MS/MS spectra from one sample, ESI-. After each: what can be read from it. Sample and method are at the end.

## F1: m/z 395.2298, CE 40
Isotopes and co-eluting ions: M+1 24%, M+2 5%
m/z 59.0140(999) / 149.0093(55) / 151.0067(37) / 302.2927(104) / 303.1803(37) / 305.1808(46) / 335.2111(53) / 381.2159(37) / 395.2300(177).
Best ion formula, uncertain: C18H35O9-. Another ion of the same compound would help confirm this. Estimated probability 0.75. Elutes at 928 s.
Peak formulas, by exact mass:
59.0140: C2H3O2-
149.0093: C4H5O6-
395.2300: C18H35O9- (precursor)

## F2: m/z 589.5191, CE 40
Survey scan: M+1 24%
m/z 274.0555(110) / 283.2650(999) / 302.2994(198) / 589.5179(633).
Best ion formula, uncertain: C36H70NaO4-. Another ion of the same compound would help confirm this. Estimated probability 0.90. Elutes at 929 s.
Peak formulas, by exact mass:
283.2650: C18H35O2-
302.2994: C22H38-•
589.5179: C36H70NaO4- (precursor)

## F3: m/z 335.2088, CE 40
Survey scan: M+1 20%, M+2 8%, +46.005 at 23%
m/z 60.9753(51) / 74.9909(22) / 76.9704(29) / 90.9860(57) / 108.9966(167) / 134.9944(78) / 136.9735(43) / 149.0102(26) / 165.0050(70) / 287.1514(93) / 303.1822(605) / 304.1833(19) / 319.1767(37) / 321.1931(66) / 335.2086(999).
Candidate ion formulas, none certain: C16H31O7-, score 0.84. Under C16H31O7-: assigned ions: 321.1931 C15H29O7-, 319.1767 C15H27O7-, 303.1822 C15H27O6-, 287.1514 C14H23O6-, 165.0050 C4H5O7-, 149.0102 C4H5O6-, 136.9735 C2HO7-, 134.9944 C3H3O6-. Precursor loses CH4O to 303.1822. Elutes at 930 s.

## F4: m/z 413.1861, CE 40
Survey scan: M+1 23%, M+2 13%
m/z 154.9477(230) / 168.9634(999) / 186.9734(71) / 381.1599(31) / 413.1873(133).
Candidate ion formulas, none certain: C17H33O9S-, score 0.16. Elutes at 930 s.

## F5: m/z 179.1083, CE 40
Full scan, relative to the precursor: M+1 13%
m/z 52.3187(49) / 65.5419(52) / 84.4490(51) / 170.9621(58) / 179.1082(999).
Best ion formula, uncertain: C11H15O2-. This scan alone may not settle the call. Elutes at 930 s.

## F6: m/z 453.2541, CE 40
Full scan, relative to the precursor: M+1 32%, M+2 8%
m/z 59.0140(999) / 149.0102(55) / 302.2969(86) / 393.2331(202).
Precursor loses C2H4O2 to 393.2331. Elutes at 930 s.

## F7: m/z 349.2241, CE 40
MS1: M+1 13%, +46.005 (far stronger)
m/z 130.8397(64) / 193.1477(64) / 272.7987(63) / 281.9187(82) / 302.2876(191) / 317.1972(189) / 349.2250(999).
Best ion formula, uncertain: C17H33O7-. This scan alone may not settle the call. Elutes at 931 s.

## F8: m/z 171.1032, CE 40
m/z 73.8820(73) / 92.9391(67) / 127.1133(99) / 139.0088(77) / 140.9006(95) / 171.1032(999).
The ion is C9H15O3-. The spectrum may be mixed. Elutes at 932 s.

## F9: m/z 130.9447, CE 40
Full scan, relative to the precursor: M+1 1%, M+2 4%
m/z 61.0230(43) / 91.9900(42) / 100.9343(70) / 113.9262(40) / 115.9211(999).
Reads as inorganic or metal-containing ion. Estimated probability 0.80. Elutes at 933 s.

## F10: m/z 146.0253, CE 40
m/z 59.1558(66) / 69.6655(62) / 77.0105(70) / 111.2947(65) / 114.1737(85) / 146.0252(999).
Best ion formula, uncertain: C8H4NO2-. This scan alone may not settle the call. Elutes at 934 s.

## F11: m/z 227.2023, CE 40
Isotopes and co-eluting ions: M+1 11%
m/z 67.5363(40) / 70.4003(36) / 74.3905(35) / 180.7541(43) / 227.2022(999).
The ion is C14H27O2-. This scan alone may not settle the call. Elutes at 936 s.

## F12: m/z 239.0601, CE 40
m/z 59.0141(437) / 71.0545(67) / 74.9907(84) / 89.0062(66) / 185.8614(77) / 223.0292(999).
Best ion formula, uncertain: C8H15O6S-. Estimated probability 0.66. Elutes at 937 s.
Peak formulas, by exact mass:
59.0141: C2H3O2-
74.9907: C2H3OS-
89.0062: C3H5OS-
223.0292: C7H11O6S- loss of CH4

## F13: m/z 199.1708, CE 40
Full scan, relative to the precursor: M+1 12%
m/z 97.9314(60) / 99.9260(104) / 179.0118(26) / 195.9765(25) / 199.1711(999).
Best ion formula, uncertain: C12H23O2-. This scan alone may not settle the call. Elutes at 937 s.

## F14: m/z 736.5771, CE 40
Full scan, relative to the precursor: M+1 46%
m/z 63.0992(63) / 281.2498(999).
Best ion formula, uncertain: C43H78NO8-. This scan alone may not settle the call. Estimated probability 0.70. Elutes at 939 s.
Peak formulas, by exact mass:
281.2498: C18H33O2-

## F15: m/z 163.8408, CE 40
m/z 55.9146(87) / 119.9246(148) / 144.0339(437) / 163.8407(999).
Reads as inorganic or metal-containing ion. This scan alone may not settle the call. Estimated probability 0.78. Elutes at 940 s.

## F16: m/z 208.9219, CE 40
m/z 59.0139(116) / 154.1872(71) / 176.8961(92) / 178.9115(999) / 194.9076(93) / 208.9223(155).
Reads as inorganic or metal-containing ion. This scan alone may not settle the call. Estimated probability 0.78. The spectrum may be mixed. Elutes at 941 s.

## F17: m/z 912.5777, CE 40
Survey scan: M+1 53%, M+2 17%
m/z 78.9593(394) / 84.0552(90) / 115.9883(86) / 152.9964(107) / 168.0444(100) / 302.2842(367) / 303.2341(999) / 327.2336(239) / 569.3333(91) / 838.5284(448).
Probably PC 42:10, C50H80NO8P, as [M+CH3COO]-. Estimated probability 0.80. Elutes at 941 s.
Peak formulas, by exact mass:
78.9593: O3P-
152.9964: C3H6O5P-
168.0444: C4H11NO4P-
303.2341: C20H31O2-
327.2336: C22H31O2-

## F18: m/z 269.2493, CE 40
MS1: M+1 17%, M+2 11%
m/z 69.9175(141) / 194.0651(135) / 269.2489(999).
Best ion formula, uncertain: C17H33O2-. This scan alone may not settle the call. Elutes at 942 s.

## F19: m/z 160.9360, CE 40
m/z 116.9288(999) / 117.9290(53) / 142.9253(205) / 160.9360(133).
Reads as inorganic or metal-containing ion. Estimated probability 0.80. Elutes at 942 s.

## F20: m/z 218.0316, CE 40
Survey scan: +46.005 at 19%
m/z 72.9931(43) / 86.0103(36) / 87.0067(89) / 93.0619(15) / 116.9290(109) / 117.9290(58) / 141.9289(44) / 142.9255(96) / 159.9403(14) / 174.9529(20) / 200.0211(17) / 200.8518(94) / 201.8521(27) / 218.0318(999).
Reads as inorganic or metal-containing ion. Estimated probability 0.80. Elutes at 942 s.

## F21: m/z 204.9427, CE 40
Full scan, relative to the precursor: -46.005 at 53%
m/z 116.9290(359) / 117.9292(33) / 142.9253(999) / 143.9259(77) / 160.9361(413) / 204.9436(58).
Reads as inorganic or metal-containing ion. Estimated probability 0.80. Elutes at 943 s.

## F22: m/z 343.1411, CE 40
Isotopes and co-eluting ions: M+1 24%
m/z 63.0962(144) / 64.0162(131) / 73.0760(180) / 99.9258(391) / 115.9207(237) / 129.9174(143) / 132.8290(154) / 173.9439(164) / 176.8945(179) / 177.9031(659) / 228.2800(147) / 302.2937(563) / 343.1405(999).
Reads as metal adduct ion. This scan alone may not settle the call. Estimated probability 0.75. Elutes at 943 s.

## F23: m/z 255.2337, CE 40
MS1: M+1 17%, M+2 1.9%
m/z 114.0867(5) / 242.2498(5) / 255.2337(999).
Best ion formula, uncertain: C16H31O2-. This scan alone may not settle the call. Elutes at 944 s.

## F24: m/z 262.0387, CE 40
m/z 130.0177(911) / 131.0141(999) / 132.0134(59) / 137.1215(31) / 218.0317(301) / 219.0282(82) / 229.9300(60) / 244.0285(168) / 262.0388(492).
Reads as metal adduct ion. Estimated probability 0.60. Elutes at 944 s.

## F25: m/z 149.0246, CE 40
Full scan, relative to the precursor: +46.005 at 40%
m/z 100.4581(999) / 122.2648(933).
Best ion formula, uncertain: C8H5O3-. This scan alone may not settle the call. Elutes at 944 s.

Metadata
Source: Mus musculus
MS platform: Thermo Q Exactive HF hybrid Orbitrap
Preparation in this study: Cortex ground in liquid nitrogen, extracted with 80% methanol, diluted to 53% methanol, centrifuged. Reversed-phase UHPLC (Hypersil GOLD aQ) on Q Exactive HF, positive and negative modes; Compound Discoverer 3.1.
Run details: strain: FVB129 (wild-type control for FMR1); genotype: wild type; material: anterior cingulate cortex; treatment: WT; chromatography: Reversed phase; Thermo Hypersil GOLD aQ (100 x 2.1mm,1.9um)
Study: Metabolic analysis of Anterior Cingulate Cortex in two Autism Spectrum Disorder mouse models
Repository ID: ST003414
